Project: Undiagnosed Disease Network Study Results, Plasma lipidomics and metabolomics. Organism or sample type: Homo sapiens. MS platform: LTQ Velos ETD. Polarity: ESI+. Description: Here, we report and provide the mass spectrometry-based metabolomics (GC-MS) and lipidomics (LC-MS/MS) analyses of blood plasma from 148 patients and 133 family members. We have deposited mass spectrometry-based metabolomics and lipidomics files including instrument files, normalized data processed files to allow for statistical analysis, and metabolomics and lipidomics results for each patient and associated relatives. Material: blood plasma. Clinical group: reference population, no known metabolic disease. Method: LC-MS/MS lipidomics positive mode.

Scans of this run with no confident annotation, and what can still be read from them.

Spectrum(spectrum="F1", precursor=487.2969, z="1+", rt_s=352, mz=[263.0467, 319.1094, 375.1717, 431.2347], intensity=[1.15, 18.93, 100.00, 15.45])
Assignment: Tentatively CC(C)(C)c1cc2c(c(C(C)(C)C)c1)OP(=O)(O)Oc1c(cc(C(C)(C)C)cc1C(C)(C)C)C2 (C29H43O4P, [M+H]+). (p = 0.54).
Peak assignments: 319.1094 = C17H20O4P+ | 375.1717 = C21H28O4P+ | 431.2347 = C25H36O4P+ (loss of C4H8)
Ranked candidates for C29H43O4P [M+H]+: CC(C)(C)c1cc2c(c(C(C)(C)C)c1)OP(=O)(O)Oc1c(cc(C(C)(C)C)cc1C(C)(C)C)C2 (54%) | CC(C)(C)c1ccc2c(C(C)(C)C)c1Cc1c(C(C)(C)C)ccc(c1C(C)(C)C)OP(=O)(O)O2 (4%) | COP1(=O)Oc2c(cc(C(C)(C)C)cc2C(C)(C)C)-c2cc(C(C)(C)C)cc(C(C)(C)C)c2O1 (4%) | CC(C)(C)c1cc2c(c(C(C)(C)C)c1)Cc1c(cc(C(C)(C)C)cc1C(C)(C)C)OP(=O)(O)O2 (4%) | not listed (34%)

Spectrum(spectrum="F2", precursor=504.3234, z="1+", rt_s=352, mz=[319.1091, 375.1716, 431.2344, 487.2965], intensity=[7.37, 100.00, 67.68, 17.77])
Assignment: Best ion formula, uncertain: C29H47NO4P+. (p = 0.59).
Peak assignments: 319.1091 = C17H20O4P+ | 375.1716 = C21H28O4P+ | 431.2344 = C25H36O4P+ (loss of C4H11N) | 487.2965 = C29H44O4P+ (loss of NH3)
Ranked candidates for C29H43O4P [M+NH4]+: CC(C)(C)c1cc2c(c(C(C)(C)C)c1)OP(=O)(O)Oc1c(cc(C(C)(C)C)cc1C(C)(C)C)C2 (47%) | not listed (53%)

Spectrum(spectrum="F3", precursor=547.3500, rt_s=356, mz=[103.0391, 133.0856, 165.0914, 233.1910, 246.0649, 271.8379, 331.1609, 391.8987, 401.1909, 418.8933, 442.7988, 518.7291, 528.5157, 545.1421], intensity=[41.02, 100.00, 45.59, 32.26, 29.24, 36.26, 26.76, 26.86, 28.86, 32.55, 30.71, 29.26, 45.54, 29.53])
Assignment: Small ions: 165.0914 C10H13O2+, 133.0856 C6H13O3+, 103.0391 C4H7O3+. Possible markers: 133.0856 (polyethylene glycol unit).

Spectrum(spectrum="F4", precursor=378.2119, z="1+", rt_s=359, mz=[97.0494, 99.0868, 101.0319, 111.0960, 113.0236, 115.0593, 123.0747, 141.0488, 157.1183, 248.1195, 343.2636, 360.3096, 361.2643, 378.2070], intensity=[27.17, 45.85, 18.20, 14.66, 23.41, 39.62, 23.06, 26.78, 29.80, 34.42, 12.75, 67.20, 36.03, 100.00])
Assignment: Small ions: 113.0236 C5H5O3+.

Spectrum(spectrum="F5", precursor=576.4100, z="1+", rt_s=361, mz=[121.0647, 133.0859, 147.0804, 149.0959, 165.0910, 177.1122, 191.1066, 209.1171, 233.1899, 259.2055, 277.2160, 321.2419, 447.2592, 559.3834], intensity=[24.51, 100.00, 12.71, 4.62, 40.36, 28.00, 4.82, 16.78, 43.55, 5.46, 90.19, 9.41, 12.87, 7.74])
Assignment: Tentatively Anapoe-X-114, CC(C)(C)CC(C)(C)c1ccc(OCCOCCOCCOCCOCCOCCOCCOCCO)cc1 (C30H54O9, [M+NH4]+). (p = 0.61).
Peak assignments: 121.0647 = C8H9O+ | 133.0859 = C6H13O3+ | 147.0804 = C10H11O+ | 149.0959 = C10H13O+ | 165.0910 = C10H13O2+ | 177.1122 = C8H17O4+ | 191.1066 = C12H15O2+ | 209.1171 = C12H17O3+ | 233.1899 = C16H25O+ | 259.2055 = C18H27O+ | 277.2160 = C18H29O2+ | 447.2592 = C22H39O9+ | 559.3834 = C30H55O9+ (loss of NH3)
Ranked candidates for C30H54O9 [M+NH4]+: Anapoe-X-114, CC(C)(C)CC(C)(C)c1ccc(OCCOCCOCCOCCOCCOCCOCCOCCO)cc1 (61%) | not listed (39%)

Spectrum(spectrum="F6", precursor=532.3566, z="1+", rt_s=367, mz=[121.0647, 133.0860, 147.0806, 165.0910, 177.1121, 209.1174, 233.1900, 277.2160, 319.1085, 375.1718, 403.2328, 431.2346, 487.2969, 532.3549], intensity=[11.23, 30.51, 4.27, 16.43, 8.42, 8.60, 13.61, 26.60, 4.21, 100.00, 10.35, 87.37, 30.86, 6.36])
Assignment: Small ions: 133.0860 C6H13O3+, 121.0647 C8H9O+. Possible markers: 133.0860 (polyethylene glycol unit). Ranked ion formulas (unconfirmed): C30H50N3O3S+ (score 0.09, explains 87%).

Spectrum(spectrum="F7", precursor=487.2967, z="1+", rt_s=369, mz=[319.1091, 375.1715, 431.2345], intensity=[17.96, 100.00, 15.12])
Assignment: Tentatively CC(C)(C)c1cc2c(c(C(C)(C)C)c1)OP(=O)(O)Oc1c(cc(C(C)(C)C)cc1C(C)(C)C)C2 (C29H43O4P, [M+H]+). Likely class: Organic phosphoric acids and derivatives. (p = 0.53).
Peak assignments: 319.1091 = C17H20O4P+ | 375.1715 = C21H28O4P+ | 431.2345 = C25H36O4P+ (loss of C4H8)
Ranked candidates for C29H43O4P [M+H]+: CC(C)(C)c1cc2c(c(C(C)(C)C)c1)OP(=O)(O)Oc1c(cc(C(C)(C)C)cc1C(C)(C)C)C2 (53%) | CC(C)(C)c1ccc2c(C(C)(C)C)c1Cc1c(C(C)(C)C)ccc(c1C(C)(C)C)OP(=O)(O)O2 (4%) | COP1(=O)Oc2c(cc(C(C)(C)C)cc2C(C)(C)C)-c2cc(C(C)(C)C)cc(C(C)(C)C)c2O1 (4%) | CC(C)(C)c1cc2c(c(C(C)(C)C)c1)Cc1c(cc(C(C)(C)C)cc1C(C)(C)C)OP(=O)(O)O2 (4%) | not listed (35%)

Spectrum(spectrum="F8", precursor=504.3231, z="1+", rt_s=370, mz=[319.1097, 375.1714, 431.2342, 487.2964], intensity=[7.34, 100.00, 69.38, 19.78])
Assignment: Best ion formula, uncertain: C29H47NO4P+. (p = 0.59).
Peak assignments: 319.1097 = C17H20O4P+ | 375.1714 = C21H28O4P+ | 431.2342 = C25H36O4P+ (loss of C4H11N) | 487.2964 = C29H44O4P+ (loss of NH3)
Ranked candidates for C29H43O4P [M+NH4]+: CC(C)(C)c1cc2c(c(C(C)(C)C)c1)OP(=O)(O)Oc1c(cc(C(C)(C)C)cc1C(C)(C)C)C2 (47%) | not listed (53%)

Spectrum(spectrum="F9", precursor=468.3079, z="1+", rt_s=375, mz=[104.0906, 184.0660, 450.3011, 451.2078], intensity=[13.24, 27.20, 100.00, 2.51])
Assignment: Ion formula C22H47NO7P+; adduct and structure open. A better scan would help confirm this.

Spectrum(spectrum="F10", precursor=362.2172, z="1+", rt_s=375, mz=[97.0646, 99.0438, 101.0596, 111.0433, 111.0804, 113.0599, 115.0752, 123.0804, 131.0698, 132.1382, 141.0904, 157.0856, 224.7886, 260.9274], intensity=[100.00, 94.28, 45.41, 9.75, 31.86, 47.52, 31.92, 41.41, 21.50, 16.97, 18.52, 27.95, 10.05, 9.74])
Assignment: C17H32NO7+; most likely C17H28O7 as [M+NH4]+. No structure assigned. (p = 0.78).
Peak assignments: 97.0646 = C6H9O+ | 99.0438 = C5H7O2+ | 101.0596 = C5H9O2+ | 111.0433 = C6H7O2+ | 111.0804 = C7H11O+ | 113.0599 = C6H9O2+ | 115.0752 = C6H11O2+ | 123.0804 = C8H11O+ | 131.0698 = C6H11O3+ | 141.0904 = C8H13O2+ | 157.0856 = C8H13O3+

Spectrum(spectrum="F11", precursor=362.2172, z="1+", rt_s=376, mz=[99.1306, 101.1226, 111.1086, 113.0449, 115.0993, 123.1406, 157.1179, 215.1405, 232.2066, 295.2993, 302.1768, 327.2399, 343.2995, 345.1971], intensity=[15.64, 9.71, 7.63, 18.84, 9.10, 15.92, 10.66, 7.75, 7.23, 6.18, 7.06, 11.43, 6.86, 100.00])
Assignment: Ion formula C17H32NO7+; adduct and structure open. A better scan would help confirm this.

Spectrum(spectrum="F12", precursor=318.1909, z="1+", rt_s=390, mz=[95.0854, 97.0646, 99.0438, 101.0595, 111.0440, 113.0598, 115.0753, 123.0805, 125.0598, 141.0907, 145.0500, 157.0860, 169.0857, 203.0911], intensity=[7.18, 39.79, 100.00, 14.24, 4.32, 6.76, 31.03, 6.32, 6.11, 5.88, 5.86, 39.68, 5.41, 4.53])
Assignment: C15H28NO6+; most likely C15H24O6 as [M+NH4]+. No structure assigned. (p = 0.88).
Peak assignments: 95.0854 = C7H11+ | 97.0646 = C6H9O+ | 99.0438 = C5H7O2+ | 101.0595 = C5H9O2+ | 111.0440 = C6H7O2+ | 113.0598 = C6H9O2+ | 115.0753 = C6H11O2+ | 123.0805 = C8H11O+ | 125.0598 = C7H9O2+ | 141.0907 = C8H13O2+ | 145.0500 = C6H9O4+ | 157.0860 = C8H13O3+ | 169.0857 = C9H13O3+ | 203.0911 = C9H15O5+
Ranked candidates for C15H24O6 [M+NH4]+: CC=COC1C(C2COC(C)(C)O2)OC2OC(C)(C)OC21 (11%) | not listed (89%)

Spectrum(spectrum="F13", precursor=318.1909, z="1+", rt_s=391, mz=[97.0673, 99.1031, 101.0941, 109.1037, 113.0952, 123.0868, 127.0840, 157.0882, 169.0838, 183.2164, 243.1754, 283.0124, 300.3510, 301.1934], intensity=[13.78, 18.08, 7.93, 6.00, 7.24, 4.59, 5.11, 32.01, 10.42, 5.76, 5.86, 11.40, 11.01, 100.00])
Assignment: Ion formula C15H28NO6+; adduct and structure open. A better scan would help confirm this.

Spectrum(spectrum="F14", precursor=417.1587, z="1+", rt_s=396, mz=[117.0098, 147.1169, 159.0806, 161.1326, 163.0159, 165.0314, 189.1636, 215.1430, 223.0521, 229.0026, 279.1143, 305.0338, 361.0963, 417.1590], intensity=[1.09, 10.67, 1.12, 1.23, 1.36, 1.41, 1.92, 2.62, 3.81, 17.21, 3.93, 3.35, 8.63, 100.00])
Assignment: Tentatively CC(C)(C)c1ccc(OP2OCC3(COP(O)OC3)CO2)c(C(C)(C)C)c1 or a related isomer (C19H30O6P2, [M+H]+). (p = 0.51).
Peak assignments: 147.1169 = C11H15+ | 159.0806 = C11H11O+ | 161.1326 = C12H17+ | 189.1636 = C14H21+ | 215.1430 = C15H19O+ | 223.0521 = C11H12O3P+ | 229.0026 = C5H11O6P2+ | 279.1143 = C15H20O3P+ | 305.0338 = C11H15O6P2+ | 361.0963 = C15H23O6P2+ (loss of C4H8) | 417.1590 = C19H31O6P2+ (precursor)
Ranked candidates for C19H30O6P2 [M+H]+: CC(C)(C)c1ccc(OP2OCC3(COP(O)OC3)CO2)c(C(C)(C)C)c1 (35%) | not listed (65%)

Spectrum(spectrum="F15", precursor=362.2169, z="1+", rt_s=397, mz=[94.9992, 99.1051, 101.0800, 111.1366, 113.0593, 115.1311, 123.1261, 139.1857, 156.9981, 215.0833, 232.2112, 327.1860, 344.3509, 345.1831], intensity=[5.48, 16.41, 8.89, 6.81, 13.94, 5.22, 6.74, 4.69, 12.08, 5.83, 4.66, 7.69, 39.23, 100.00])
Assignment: Ion formula C17H32NO7+; adduct and structure open. A better scan would help confirm this.

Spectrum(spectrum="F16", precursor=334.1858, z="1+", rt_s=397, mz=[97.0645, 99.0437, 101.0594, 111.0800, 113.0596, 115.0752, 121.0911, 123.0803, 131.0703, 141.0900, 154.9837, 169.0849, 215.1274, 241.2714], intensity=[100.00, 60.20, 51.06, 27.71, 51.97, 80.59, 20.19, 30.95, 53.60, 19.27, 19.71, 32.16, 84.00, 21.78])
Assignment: Best ion formula, uncertain: C15H28NO7+. This spectrum alone may not be enough to confirm it. (p = 0.81).
Peak assignments: 97.0645 = C6H9O+ | 99.0437 = C5H7O2+ | 101.0594 = C5H9O2+ | 111.0800 = C7H11O+ | 113.0596 = C6H9O2+ | 115.0752 = C6H11O2+ | 123.0803 = C8H11O+ | 131.0703 = C6H11O3+ | 141.0900 = C8H13O2+ | 169.0849 = C9H13O3+ | 215.1274 = C11H19O4+

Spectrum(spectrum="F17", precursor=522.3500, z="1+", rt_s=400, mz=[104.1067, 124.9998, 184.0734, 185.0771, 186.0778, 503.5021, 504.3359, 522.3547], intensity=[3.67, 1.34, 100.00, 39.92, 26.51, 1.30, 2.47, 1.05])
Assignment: Ranked ion formulas (unconfirmed): C26H49N3NaO6+ (score 0.27, explains 90%).

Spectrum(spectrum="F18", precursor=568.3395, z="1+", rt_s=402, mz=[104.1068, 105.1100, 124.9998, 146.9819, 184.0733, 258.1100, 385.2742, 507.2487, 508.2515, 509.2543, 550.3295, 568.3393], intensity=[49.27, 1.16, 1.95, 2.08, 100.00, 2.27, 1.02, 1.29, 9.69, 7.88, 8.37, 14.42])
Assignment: Tentatively the lipid LPC 22:6 (C30H50NO7P, [M+H]+). (p = 0.56).
Peak assignments: 104.1068 = C5H14NO+ | 184.0733 = C5H15NO4P+ | 550.3295 = C30H49NO6P+ (loss of H2O) | 568.3393 = C30H51NO7P+ (precursor)

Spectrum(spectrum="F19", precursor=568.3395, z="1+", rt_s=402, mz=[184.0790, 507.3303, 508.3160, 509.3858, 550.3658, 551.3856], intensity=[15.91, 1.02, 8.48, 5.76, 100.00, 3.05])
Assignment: Ion formula C30H51NO7P+; adduct and structure open. A better scan would help confirm this. Some main peaks are unassigned, so the spectrum may be mixed.

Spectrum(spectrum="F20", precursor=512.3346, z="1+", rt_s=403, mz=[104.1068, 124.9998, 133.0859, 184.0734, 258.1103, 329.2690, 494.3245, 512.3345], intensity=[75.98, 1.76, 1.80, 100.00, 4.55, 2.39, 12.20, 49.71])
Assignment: Tentatively the lipid LPC 16:0;O (C24H50NO8P, [M+H]+). (p = 0.97).
Peak assignments: 104.1068 = C5H14NO+ | 184.0734 = C5H15NO4P+ | 258.1103 = C8H21NO6P+ | 494.3245 = C24H49NO7P+ (loss of H2O) | 512.3345 = C24H51NO8P+ (precursor)

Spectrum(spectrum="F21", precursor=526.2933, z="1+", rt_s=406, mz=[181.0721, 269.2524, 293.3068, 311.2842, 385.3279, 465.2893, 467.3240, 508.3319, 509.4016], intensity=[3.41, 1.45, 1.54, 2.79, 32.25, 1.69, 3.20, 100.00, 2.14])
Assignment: Ion formula C27H45NO7P+; adduct and structure open. A better scan would help confirm this.

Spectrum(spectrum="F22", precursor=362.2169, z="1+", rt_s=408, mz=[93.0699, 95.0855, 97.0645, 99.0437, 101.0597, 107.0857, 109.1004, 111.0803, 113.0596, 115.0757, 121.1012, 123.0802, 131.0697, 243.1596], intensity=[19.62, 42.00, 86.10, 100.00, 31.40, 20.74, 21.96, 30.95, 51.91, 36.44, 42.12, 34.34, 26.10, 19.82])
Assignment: C17H32NO7+; most likely C17H28O7 as [M+NH4]+. No structure assigned. (p = 0.76).
Peak assignments: 93.0699 = C7H9+ | 95.0855 = C7H11+ | 97.0645 = C6H9O+ | 99.0437 = C5H7O2+ | 101.0597 = C5H9O2+ | 107.0857 = C8H11+ | 109.1004 = C8H13+ | 111.0803 = C7H11O+ | 113.0596 = C6H9O2+ | 115.0757 = C6H11O2+ | 121.1012 = C9H13+ | 123.0802 = C8H11O+ | 131.0697 = C6H11O3+ | 243.1596 = C13H23O4+

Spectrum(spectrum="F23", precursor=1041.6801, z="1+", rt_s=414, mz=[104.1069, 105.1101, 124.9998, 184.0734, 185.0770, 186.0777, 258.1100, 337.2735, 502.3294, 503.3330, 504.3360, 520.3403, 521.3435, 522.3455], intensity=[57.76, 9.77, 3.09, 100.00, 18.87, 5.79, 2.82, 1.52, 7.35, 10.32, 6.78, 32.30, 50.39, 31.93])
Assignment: Best ion formula, uncertain: C52H101N2O14P2+. What was isolated is the M+2 isotope of that ion. (p = 0.77)

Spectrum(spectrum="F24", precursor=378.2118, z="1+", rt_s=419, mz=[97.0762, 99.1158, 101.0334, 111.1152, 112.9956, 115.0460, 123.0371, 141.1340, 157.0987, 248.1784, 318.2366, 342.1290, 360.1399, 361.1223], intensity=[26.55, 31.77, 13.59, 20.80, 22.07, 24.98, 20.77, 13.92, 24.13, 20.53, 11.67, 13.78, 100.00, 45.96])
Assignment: Best ion formula, uncertain: C17H32NO8+. A better scan would help confirm this.

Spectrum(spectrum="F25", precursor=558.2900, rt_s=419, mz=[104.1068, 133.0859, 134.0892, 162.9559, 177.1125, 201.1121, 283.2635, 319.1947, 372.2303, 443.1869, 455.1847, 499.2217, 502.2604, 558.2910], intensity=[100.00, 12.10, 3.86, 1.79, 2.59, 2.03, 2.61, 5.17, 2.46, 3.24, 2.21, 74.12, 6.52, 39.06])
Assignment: Small ions: 133.0859 C6H13O3+, 104.1068 C5H14NO+. Possible markers: 104.1068 (choline).

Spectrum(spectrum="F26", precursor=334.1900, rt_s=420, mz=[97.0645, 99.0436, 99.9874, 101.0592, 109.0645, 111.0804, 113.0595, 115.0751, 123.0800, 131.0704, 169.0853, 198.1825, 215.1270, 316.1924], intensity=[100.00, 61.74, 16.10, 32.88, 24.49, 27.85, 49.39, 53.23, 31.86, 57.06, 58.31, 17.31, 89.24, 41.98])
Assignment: Small ions: 131.0704 C6H11O3+, 115.0751 C6H11O2+, 113.0595 C6H9O2+, 111.0804 C7H11O+, 109.0645 C7H9O+.

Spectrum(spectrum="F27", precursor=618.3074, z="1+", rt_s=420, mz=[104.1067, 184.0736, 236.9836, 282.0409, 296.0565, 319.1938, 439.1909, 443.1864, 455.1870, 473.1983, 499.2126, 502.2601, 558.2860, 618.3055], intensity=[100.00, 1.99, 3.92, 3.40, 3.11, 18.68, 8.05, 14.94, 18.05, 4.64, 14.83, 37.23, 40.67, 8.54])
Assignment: Precursor loses C2H4O2 to 558.2860. Small ions: 104.1067 C5H14NO+. Possible markers: 104.1067 (choline).

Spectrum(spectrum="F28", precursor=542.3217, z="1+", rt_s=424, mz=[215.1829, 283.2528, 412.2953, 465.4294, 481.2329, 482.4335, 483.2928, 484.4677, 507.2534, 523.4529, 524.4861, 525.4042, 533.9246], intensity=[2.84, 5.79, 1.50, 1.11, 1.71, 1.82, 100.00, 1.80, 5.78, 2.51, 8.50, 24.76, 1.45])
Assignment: Ion formula C26H50NNaO7P+; adduct and structure open. A better scan would help confirm this. Some main peaks are unassigned, so the spectrum may be mixed.

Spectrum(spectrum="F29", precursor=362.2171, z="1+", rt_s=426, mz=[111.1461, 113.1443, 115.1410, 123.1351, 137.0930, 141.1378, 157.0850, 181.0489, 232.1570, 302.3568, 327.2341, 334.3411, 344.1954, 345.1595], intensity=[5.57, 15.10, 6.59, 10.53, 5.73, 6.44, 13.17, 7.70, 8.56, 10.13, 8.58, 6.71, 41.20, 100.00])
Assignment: Ion formula C17H32NO7+; adduct and structure open. A better scan would help confirm this.
